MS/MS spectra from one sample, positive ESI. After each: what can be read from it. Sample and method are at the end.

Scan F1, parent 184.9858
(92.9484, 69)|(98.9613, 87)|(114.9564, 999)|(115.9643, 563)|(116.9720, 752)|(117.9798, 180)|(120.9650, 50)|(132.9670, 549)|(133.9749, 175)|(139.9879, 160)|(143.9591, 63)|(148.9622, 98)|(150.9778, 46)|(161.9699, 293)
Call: Reads as inorganic or metal-containing ion. Estimated probability 0.80. tR 689 s.

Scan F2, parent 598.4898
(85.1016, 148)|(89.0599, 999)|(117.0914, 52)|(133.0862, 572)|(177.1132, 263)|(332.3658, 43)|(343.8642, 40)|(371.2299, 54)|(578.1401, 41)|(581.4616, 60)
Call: Low-mass fragments fit 133.0862 C6H13O3+, 117.0914 C6H13O2+, 89.0599 C4H9O2+, 85.1016 C6H13+. tR 693 s.

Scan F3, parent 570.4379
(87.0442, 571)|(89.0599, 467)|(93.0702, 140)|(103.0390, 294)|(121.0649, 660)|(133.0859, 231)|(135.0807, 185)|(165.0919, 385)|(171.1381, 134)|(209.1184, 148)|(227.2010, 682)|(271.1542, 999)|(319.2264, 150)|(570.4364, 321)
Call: Low-mass fragments fit 171.1381 C10H19O2+, 135.0807 C9H11O+, 133.0859 C6H13O3+, 121.0649 C8H9O+, 103.0390 C4H7O3+, 93.0702 C7H9+, 89.0599 C4H9O2+, 87.0442 C4H7O2+. tR 697 s.

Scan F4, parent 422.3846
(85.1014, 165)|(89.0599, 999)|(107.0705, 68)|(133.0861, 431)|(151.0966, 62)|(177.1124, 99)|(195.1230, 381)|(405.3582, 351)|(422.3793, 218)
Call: Low-mass fragments fit 151.0966 C6H15O4+, 133.0861 C6H13O3+, 107.0705 C4H11O3+, 89.0599 C4H9O2+, 85.1014 C6H13+. tR 695 s.

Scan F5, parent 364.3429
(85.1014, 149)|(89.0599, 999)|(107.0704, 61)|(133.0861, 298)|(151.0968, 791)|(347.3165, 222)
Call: Low-mass fragments fit 151.0968 C6H15O4+, 133.0861 C6H13O3+, 107.0704 C4H11O3+, 89.0599 C4H9O2+, 85.1014 C6H13+. tR 681 s.

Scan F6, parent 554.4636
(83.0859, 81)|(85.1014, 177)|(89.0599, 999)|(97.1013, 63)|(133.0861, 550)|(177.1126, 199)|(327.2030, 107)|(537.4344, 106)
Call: Low-mass fragments fit 133.0861 C6H13O3+, 97.1013 C7H13+, 89.0599 C4H9O2+, 85.1014 C6H13+, 83.0859 C6H11+. tR 694 s.

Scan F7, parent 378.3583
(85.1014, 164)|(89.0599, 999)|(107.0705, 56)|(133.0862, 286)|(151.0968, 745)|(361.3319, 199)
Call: Low-mass fragments fit 151.0968 C6H15O4+, 133.0862 C6H13O3+, 107.0705 C4H11O3+, 89.0599 C4H9O2+, 85.1014 C6H13+. tR 697 s.

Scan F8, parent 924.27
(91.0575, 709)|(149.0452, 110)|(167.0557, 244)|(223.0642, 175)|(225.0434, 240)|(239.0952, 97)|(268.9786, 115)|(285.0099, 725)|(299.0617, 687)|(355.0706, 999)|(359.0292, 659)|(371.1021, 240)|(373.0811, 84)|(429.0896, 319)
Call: Reads as siloxane background ion. Estimated probability 0.95. tR 679 s.

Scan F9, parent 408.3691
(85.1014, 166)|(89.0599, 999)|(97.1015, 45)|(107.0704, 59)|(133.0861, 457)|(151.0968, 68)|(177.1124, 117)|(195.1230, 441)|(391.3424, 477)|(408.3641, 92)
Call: Low-mass fragments fit 151.0968 C6H15O4+, 133.0861 C6H13O3+, 107.0704 C4H11O3+, 89.0599 C4H9O2+, 85.1014 C6H13+. tR 681 s.

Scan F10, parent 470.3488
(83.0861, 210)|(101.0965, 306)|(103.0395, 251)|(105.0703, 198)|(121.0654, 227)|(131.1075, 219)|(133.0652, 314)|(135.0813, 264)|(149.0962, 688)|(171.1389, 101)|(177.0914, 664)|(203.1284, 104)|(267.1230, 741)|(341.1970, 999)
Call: Low-mass fragments fit 149.0962 C10H13O+, 121.0654 C8H9O+, 105.0703 C8H9+, 103.0395 C4H7O3+, 101.0965 C6H13O+, 83.0861 C6H11+. tR 669 s.

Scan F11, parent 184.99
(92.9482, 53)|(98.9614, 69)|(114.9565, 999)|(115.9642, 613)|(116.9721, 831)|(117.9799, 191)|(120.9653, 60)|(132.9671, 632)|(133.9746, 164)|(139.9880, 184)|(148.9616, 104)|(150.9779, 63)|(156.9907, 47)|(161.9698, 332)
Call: Reads as inorganic or metal-containing ion. Estimated probability 0.80. tR 678 s.

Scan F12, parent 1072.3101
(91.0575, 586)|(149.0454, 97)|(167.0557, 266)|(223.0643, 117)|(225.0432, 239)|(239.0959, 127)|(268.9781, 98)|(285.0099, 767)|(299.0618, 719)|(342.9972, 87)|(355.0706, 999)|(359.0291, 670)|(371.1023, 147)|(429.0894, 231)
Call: Reads as siloxane background ion. Estimated probability 0.95. tR 691 s.

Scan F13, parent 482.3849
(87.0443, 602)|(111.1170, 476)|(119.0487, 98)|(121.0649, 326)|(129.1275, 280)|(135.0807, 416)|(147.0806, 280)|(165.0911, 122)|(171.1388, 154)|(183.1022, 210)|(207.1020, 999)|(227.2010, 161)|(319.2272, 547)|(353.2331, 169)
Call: Low-mass fragments fit 171.1388 C10H19O2+, 135.0807 C9H11O+, 129.1275 C8H17O+, 121.0649 C8H9O+, 111.1170 C8H15+, 87.0443 C4H7O2+. tR 701 s.

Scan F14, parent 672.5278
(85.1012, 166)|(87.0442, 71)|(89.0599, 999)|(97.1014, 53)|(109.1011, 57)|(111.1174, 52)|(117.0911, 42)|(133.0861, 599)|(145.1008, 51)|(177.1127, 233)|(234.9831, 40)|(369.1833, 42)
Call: Low-mass fragments fit 133.0861 C6H13O3+, 111.1174 C8H15+, 109.1011 C8H13+, 97.1014 C7H13+, 89.0599 C4H9O2+, 87.0442 C4H7O2+, 85.1012 C6H13+. tR 676 s.

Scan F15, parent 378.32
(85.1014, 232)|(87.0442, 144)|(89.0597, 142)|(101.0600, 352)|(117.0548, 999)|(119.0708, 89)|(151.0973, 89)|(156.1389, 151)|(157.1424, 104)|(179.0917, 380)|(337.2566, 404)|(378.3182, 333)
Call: Low-mass fragments fit 156.1389 C9H18NO+, 119.0708 C5H11O3+, 117.0548 C5H9O3+, 101.0600 C5H9O2+, 89.0597 C4H9O2+, 87.0442 C4H7O2+, 85.1014 C6H13+. tR 671 s.

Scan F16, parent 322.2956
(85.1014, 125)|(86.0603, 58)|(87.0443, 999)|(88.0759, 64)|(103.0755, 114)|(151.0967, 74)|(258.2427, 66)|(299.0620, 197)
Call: Low-mass fragments fit 151.0967 C6H15O4+, 103.0755 C5H11O2+, 88.0759 C4H10NO+, 87.0443 C4H7O2+, 86.0603 C4H8NO+, 85.1014 C6H13+. tR 671 s.

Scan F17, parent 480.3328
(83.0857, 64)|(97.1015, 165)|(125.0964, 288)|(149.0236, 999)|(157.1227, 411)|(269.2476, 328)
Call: Low-mass fragments fit 157.1227 C9H17O2+, 125.0964 C8H13O+, 97.1015 C7H13+, 83.0857 C6H11+. tR 670 s.

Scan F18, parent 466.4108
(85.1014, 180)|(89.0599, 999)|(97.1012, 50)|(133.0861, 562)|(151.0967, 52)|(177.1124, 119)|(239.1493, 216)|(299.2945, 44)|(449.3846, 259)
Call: Low-mass fragments fit 151.0967 C6H15O4+, 133.0861 C6H13O3+, 97.1012 C7H13+, 89.0599 C4H9O2+, 85.1014 C6H13+. tR 694 s.

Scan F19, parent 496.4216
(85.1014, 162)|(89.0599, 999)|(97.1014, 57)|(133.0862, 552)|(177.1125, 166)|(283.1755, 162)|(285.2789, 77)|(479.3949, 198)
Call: Low-mass fragments fit 133.0862 C6H13O3+, 97.1014 C7H13+, 89.0599 C4H9O2+, 85.1014 C6H13+. tR 679 s.

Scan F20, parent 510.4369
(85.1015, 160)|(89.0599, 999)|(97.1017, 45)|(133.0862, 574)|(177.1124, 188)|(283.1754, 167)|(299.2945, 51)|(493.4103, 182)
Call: Low-mass fragments fit 133.0862 C6H13O3+, 89.0599 C4H9O2+, 85.1015 C6H13+. tR 694 s.

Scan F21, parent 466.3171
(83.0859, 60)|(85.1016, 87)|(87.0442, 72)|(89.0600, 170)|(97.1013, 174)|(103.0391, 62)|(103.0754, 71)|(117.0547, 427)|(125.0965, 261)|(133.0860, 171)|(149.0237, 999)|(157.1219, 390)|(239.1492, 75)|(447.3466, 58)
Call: Low-mass fragments fit 133.0860 C6H13O3+, 125.0965 C8H13O+, 117.0547 C5H9O3+, 103.0754 C5H11O2+, 103.0391 C4H7O3+, 97.1013 C7H13+, 89.0600 C4H9O2+, 87.0442 C4H7O2+, 85.1016 C6H13+, 83.0859 C6H11+. tR 671 s.

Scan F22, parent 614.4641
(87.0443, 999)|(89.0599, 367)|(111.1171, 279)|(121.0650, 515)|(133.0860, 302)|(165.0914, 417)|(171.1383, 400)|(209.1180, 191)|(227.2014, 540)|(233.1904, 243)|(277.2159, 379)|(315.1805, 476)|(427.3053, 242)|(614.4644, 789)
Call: Low-mass fragments fit 171.1383 C10H19O2+, 165.0914 C10H13O2+, 133.0860 C6H13O3+, 121.0650 C8H9O+, 111.1171 C8H15+, 89.0599 C4H9O2+, 87.0443 C4H7O2+. tR 693 s.

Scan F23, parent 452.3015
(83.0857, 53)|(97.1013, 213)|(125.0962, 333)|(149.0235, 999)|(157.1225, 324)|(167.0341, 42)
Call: Low-mass fragments fit 157.1225 C9H17O2+, 125.0962 C8H13O+, 97.1013 C7H13+, 83.0857 C6H11+. tR 670 s.

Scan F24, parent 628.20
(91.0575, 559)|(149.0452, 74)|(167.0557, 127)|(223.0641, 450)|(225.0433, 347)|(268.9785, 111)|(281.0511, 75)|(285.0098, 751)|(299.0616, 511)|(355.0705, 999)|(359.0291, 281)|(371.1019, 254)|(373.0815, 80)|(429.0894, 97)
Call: Reads as siloxane background ion. Estimated probability 0.95. tR 689 s.

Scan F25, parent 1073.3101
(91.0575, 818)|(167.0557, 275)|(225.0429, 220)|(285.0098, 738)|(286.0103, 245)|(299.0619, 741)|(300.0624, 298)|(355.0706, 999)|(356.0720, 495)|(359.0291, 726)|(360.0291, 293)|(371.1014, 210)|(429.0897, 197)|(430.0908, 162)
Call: Reads as siloxane background ion. Estimated probability 0.95. tR 688 s.

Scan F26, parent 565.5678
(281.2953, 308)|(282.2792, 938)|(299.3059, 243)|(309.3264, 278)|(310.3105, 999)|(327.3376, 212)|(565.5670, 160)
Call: No annotation. tR 704 s.

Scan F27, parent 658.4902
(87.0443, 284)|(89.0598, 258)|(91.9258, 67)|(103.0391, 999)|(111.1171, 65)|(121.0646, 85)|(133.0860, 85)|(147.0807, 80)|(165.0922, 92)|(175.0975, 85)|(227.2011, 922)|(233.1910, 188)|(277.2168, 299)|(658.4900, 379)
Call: Low-mass fragments fit 133.0860 C6H13O3+, 121.0646 C8H9O+, 111.1171 C8H15+, 103.0391 C4H7O3+, 89.0598 C4H9O2+, 87.0443 C4H7O2+. tR 695 s.

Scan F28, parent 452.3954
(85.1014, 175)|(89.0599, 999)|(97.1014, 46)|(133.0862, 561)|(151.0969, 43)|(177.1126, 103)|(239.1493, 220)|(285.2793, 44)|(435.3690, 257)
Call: Low-mass fragments fit 133.0862 C6H13O3+, 89.0599 C4H9O2+, 85.1014 C6H13+. tR 680 s.

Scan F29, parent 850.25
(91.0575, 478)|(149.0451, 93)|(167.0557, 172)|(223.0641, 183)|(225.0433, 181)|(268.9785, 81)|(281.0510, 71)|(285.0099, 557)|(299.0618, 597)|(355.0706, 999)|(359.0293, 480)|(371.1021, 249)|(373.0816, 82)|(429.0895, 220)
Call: Reads as siloxane background ion. Estimated probability 0.95. tR 698 s.

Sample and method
Source given for the study: environmental samples
Instrument: Q Exactive
Material: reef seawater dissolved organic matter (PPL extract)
Extract: solid-phase extraction (PPL)
Setting: coral reef, Moorea
Project: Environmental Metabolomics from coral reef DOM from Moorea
